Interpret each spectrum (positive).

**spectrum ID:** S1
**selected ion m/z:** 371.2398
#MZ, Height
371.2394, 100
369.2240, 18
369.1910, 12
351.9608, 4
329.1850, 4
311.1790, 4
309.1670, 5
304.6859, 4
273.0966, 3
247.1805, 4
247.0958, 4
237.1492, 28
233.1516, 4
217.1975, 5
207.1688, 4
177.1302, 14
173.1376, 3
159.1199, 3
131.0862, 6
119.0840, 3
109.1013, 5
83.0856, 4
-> Fragments with one fitting formula: 131.0862 C10H11+, 109.1013 C8H13+, 83.0856 C6H11+. Retention time: 4.6 min.

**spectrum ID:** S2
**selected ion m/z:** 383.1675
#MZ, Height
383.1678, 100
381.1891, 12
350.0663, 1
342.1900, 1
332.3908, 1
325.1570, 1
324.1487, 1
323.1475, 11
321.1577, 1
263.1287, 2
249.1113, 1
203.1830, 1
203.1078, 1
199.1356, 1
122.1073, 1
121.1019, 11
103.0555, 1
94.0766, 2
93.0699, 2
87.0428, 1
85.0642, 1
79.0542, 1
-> C17H28NaO8+; most likely C17H28O8 as [M+Na]+. No structure assigned. Class: Carboxylic acids and derivatives. Confidence 0.94. Retention time: 4.7 min.
Annotated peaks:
  79.0542: C6H7+
  85.0642: C5H9O+
  93.0699: C7H9+
  121.1019: C9H13+
  249.1113: C14H17O4+
  263.1287: C15H19O4+
  383.1678: precursor
Candidates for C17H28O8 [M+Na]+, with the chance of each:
  0.30 4,6,8-triacetyloxynonan-2-yl acetate, CC(=O)OC(C)CC(CC(CC(C)OC(C)=O)OC(C)=O)OC(C)=O
  0.20 [5-acetyloxy-3,3-bis(2-acetyloxyethyl)pentyl] acetate, CC(=O)OCCC(CCOC(C)=O)(CCOC(C)=O)CCOC(C)=O
  0.07 [(2R,3R,4R,5S)-3,4,5-triacetyloxynonan-2-yl] acetate, CCCCC(OC(C)=O)C(OC(C)=O)C(OC(C)=O)C(C)OC(C)=O
  0.04 [(2S,3S,4R)-2,3,4-triacetyloxynonyl] acetate, CCCCCC(OC(C)=O)C(OC(C)=O)C(COC(C)=O)OC(C)=O
  0.39 not listed

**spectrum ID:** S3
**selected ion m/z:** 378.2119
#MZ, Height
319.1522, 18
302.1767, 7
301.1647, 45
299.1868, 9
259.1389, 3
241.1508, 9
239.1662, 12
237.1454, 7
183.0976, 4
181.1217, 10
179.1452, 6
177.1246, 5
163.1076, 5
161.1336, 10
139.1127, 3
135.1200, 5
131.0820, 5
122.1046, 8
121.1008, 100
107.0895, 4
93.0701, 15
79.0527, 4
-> The ion is C17H32NO8+. A better scan would help confirm this. Confidence 0.94. Retention time: 4.7 min.
Annotated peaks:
  93.0701: C7H9+
  121.1008: C9H13+
  181.1217: C11H17O2+
  301.1647: C15H25O6+ loss of C2H7NO2

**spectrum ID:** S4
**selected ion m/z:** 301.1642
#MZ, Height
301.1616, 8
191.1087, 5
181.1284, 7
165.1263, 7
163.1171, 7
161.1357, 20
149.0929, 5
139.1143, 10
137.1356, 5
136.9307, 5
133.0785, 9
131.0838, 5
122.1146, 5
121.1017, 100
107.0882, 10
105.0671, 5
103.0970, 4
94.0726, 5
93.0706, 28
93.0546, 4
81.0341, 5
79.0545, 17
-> C15H25O6+; most likely C15H24O6 as [M+H]+. No structure assigned. Confidence 0.79. Retention time: 4.7 min.
Annotated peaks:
  79.0545: C6H7+
  81.0341: C5H5O+
  93.0546: C3H9O3+
  93.0706: C7H9+
  121.1017: C9H13+
  165.1263: C11H17O+
  301.1616: precursor

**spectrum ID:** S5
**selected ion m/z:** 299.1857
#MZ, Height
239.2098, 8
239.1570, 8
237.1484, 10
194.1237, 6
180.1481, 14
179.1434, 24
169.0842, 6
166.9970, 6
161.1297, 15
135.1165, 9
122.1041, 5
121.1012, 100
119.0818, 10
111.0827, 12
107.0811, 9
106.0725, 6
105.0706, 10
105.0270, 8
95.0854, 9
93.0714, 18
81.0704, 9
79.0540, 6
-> C16H27O5+; most likely C16H26O5 as [M+H]+. No structure assigned. Confidence 0.79. Retention time: 4.7 min.
Annotated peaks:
  79.0540: C6H7+
  81.0704: C6H9+
  95.0854: C7H11+
  105.0706: C8H9+
  121.1012: C9H13+
  135.1165: C10H15+
  179.1434: C12H19O+
  237.1484: C14H21O3+ loss of C2H6O2

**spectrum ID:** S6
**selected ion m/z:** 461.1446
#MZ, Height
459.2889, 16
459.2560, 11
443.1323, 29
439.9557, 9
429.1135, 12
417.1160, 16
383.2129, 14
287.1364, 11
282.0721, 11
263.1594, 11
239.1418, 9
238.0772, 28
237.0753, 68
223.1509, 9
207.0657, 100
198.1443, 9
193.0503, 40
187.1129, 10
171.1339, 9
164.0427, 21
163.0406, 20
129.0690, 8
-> Ion formula probably C23H25O10+. Confidence 0.87. Retention time: 4.7 min.
Annotated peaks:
  129.0690: C10H9+
  193.0503: C10H9O4+
  207.0657: C11H11O4+
  237.0753: C12H13O5+
  239.1418: C17H19O+
  282.0721: C13H14O7+•
  417.1160: C21H21O9+ loss of C2H4O
  443.1323: C23H23O9+ loss of H2O

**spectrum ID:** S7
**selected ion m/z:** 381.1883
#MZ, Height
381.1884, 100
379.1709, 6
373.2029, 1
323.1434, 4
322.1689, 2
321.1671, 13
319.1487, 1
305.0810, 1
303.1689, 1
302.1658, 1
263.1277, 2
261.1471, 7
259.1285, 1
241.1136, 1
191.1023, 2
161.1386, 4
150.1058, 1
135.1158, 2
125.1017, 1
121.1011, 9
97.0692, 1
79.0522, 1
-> Ion formula probably C18H30NaO7+. Confidence 0.88. Retention time: 4.7 min.
Annotated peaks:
  121.1011: C9H13+
  135.1158: C10H15+
  259.1285: C14H20NaO3+
  263.1277: C15H19O4+
  321.1671: C16H26NaO5+ loss of C2H4O2
  381.1884: precursor

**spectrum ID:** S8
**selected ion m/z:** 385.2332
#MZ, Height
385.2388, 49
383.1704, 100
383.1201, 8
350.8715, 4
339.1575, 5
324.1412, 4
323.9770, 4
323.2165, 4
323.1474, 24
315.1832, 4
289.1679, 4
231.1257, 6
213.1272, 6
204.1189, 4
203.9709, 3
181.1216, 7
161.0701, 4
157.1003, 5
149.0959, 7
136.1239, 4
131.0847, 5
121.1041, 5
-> Ion formula probably C22H34NaO4+. A better scan would help confirm this. Much of the strong signal is not assigned to this ion. Retention time: 4.7 min.

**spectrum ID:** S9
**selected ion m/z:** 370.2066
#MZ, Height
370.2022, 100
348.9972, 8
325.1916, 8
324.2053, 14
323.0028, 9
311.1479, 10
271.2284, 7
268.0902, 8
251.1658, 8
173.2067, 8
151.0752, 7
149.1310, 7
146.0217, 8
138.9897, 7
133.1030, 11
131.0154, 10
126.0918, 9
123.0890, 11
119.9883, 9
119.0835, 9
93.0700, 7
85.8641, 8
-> Ion formula probably C19H32NO4S+. A better scan would help confirm this. Retention time: 4.7 min.

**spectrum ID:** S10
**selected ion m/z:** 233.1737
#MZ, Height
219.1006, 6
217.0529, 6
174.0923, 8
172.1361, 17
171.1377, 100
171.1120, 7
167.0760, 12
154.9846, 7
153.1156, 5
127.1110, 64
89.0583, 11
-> Ion formula probably C12H25O4+. Confidence 0.52. Retention time: 4.8 min.
Annotated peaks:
  127.1110: C8H15O+
  171.1377: C10H19O2+ loss of C2H6O2
Candidates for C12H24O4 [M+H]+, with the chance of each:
  0.46 2-(2-hydroxyethoxy)ethyl octanoate, CCCCCCCC(=O)OCCOCCO
  0.54 not listed

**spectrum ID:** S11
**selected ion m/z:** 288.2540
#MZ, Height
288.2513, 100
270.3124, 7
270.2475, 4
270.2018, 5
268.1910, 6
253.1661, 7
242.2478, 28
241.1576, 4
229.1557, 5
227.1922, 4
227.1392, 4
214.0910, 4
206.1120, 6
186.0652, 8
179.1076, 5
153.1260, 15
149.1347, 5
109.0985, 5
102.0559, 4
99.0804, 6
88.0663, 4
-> C16H34NO3+; most likely C16H33NO3 as [M+H]+. No structure assigned. Retention time: 4.8 min.

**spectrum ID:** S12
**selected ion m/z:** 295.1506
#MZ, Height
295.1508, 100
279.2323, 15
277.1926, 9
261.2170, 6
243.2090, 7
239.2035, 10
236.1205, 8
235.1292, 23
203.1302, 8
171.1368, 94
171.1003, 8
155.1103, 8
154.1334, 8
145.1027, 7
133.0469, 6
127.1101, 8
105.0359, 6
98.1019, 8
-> Ion formula probably C14H24NaO5+. A better scan would help confirm this. Confidence 0.77. Retention time: 4.8 min.
Annotated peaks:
  171.1003: C9H15O3+
  171.1368: C10H19O2+
  235.1292: C12H20NaO3+ loss of C2H4O2
  295.1508: precursor

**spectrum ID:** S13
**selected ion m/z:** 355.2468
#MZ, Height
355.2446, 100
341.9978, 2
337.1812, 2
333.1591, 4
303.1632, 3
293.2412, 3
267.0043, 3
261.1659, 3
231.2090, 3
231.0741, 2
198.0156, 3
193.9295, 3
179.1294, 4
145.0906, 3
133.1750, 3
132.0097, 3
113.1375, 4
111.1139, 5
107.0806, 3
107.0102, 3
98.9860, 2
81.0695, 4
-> The ion is C18H36NaO5+. This ion alone may not settle the call. Retention time: 4.8 min.

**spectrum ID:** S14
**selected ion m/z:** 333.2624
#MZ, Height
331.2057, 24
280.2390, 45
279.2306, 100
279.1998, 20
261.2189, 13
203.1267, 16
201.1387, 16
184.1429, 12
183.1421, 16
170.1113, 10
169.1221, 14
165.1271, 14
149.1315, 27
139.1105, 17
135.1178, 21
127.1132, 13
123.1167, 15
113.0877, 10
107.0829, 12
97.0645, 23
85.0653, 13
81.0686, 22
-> The ion is C18H37O5+. A better scan would help confirm this. Confidence 0.93. Retention time: 4.8 min.
Annotated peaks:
  85.0653: C5H9O+
  97.0645: C6H9O+
  123.1167: C9H15+
  139.1105: C9H15O+
  149.1315: C11H17+
  165.1271: C11H17O+
  169.1221: C10H17O2+
  203.1267: C10H19O4+
  279.2306: C18H31O2+ loss of 3 H2O
Candidates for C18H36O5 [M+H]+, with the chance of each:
  0.11 9,10,12-trihydroxyoctadecanoic acid, CCCCCCC(O)CC(O)C(O)CCCCCCCC(=O)O
  0.07 Isophloionolic acid, O=C(O)CCCCCCCC(O)C(O)CCCCCCCCO
  0.07 9,10,13-trihydroxystearic acid, CCCCCC(O)CCC(O)C(O)CCCCCCCC(=O)O
  0.03 9,10,14-trihydroxyoctadecanoic acid, CCCCC(O)CCCC(O)C(O)CCCCCCCC(=O)O
  0.03 10,13,16-trihydroxyoctadecanoic acid, CCC(O)CCC(O)CCC(O)CCCCCCCCC(=O)O
  0.69 not listed

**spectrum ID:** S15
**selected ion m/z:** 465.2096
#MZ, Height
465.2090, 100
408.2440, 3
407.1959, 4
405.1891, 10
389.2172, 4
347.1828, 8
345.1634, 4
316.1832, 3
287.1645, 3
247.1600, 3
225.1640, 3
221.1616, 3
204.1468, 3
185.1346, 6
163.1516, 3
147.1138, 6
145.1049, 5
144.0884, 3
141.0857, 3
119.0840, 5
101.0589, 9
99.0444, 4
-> Ion formula probably C22H34NaO9+. Retention time: 4.8 min.

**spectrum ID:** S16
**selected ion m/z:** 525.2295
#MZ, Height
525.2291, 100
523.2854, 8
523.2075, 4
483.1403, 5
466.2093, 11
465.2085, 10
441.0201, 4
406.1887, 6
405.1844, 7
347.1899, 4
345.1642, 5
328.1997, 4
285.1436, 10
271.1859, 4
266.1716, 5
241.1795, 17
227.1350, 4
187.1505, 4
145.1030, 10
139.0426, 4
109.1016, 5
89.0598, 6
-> Ion formula probably C24H38NaO11+. A better scan would help confirm this. Retention time: 4.9 min.

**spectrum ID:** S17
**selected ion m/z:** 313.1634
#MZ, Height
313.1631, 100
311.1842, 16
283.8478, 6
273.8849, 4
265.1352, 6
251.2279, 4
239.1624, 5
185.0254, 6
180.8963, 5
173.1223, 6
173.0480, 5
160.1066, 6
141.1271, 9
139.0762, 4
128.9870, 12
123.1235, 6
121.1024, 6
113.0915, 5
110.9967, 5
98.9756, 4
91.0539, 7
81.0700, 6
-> Precursor loses C2H2O3 to 239.1624. Fragments with one fitting formula: 91.0539 C7H7+, 81.0700 C6H9+. Retention time: 4.9 min.

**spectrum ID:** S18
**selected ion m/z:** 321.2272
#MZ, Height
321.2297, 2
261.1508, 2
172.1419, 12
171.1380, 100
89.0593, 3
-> Likely 2-[2-[2-(2-hydroxyethoxy)ethoxy]ethoxy]ethyl octanoate, CCCCCCCC(=O)OCCOCCOCCOCCO (C16H32O6, [M+H]+). Confidence 0.81. Retention time: 4.9 min.
Annotated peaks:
  171.1380: C10H19O2+
  321.2297: precursor
Candidates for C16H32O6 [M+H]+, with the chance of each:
  0.81 2-[2-[2-(2-hydroxyethoxy)ethoxy]ethoxy]ethyl octanoate, CCCCCCCC(=O)OCCOCCOCCOCCO
  0.19 not listed

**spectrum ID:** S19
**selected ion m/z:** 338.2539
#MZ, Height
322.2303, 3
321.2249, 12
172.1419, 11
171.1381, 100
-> Likely 2-[2-[2-(2-hydroxyethoxy)ethoxy]ethoxy]ethyl octanoate, CCCCCCCC(=O)OCCOCCOCCOCCO (C16H32O6, [M+NH4]+). Class: Fatty Acyls. Confidence 0.70. Retention time: 4.9 min.
Annotated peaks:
  171.1381: C10H19O2+
  321.2249: C16H33O6+ loss of NH3
Candidates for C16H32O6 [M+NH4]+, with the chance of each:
  0.70 2-[2-[2-(2-hydroxyethoxy)ethoxy]ethoxy]ethyl octanoate, CCCCCCCC(=O)OCCOCCOCCOCCO
  0.04 CCCCC(CC)C(=O)OCCOCCOCCOCCO
  0.26 not listed

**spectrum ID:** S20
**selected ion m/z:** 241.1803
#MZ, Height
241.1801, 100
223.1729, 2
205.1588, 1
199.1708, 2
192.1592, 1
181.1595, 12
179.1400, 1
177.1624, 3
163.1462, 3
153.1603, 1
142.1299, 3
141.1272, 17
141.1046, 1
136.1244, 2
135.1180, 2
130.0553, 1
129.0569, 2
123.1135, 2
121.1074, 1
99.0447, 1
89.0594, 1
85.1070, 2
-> The ion is C14H25O3+. A better scan would help confirm this. Retention time: 4.9 min.

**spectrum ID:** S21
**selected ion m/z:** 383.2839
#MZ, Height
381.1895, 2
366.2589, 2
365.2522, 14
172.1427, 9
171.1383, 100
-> Ion formula probably C18H40NO7+. What was isolated is the M+1 isotope of that ion. Confidence 0.64. Retention time: 4.9 min.

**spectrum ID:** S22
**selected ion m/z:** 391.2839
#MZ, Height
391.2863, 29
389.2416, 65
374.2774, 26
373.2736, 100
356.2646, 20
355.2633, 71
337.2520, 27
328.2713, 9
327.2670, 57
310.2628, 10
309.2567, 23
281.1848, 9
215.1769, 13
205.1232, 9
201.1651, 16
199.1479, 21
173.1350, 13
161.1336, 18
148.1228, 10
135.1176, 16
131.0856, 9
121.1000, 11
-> Tentatively 12-Ketolithocholic acid, CC(CCC(=O)O)C1CCC2C3CCC4CC(O)CCC4(C)C3CC(=O)C12C (C24H38O4, [M+H]+). Class: Steroids and steroid derivatives. Confidence 0.57. Retention time: 4.9 min.
Annotated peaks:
  121.1000: C9H13+
  131.0856: C10H11+
  199.1479: C15H19+
  205.1232: C13H17O2+
  309.2567: C23H33+ loss of CH6O4
  327.2670: C23H35O+ loss of CH2O2 + H2O
  337.2520: C24H33O+ loss of 3 H2O
  355.2633: C24H35O2+ loss of 2 H2O
  373.2736: C24H37O3+ loss of H2O
  391.2863: precursor
Candidates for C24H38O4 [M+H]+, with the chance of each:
  0.57 12-Ketolithocholic acid, CC(CCC(=O)O)C1CCC2C3CCC4CC(O)CCC4(C)C3CC(=O)C12C
  0.07 CC(CCC(=O)O)C1CCC2C3CCC4CCCCC4(C)C3C(=O)C(O)C12C
  0.04 3beta-Hydroxy-11-oxo-5beta-cholan-24-oic Acid, CC(CCC(=O)O)C1CCC2C3CCC4CC(O)CCC4(C)C3C(=O)CC12C
  0.04 3a,7k-chenodeoxy-cholic-acid, CC(CCC(=O)O)C1CCC2C3C(=O)CC4CC(O)CCC4(C)C3CCC12C
  0.04 7beta-Hydroxy-12-oxo-5beta-cholan-24-oic Acid, CC(CCC(=O)O)C1CCC2C3C(O)CC4CCCCC4(C)C3CC(=O)C12C
  0.24 not listed

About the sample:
Organism: Homo sapiens
Mass spectrometer: maXis impact HD
Sample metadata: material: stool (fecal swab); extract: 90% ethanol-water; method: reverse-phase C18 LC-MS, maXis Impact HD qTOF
Dataset: American Gut Phase 1 - Metabolomics
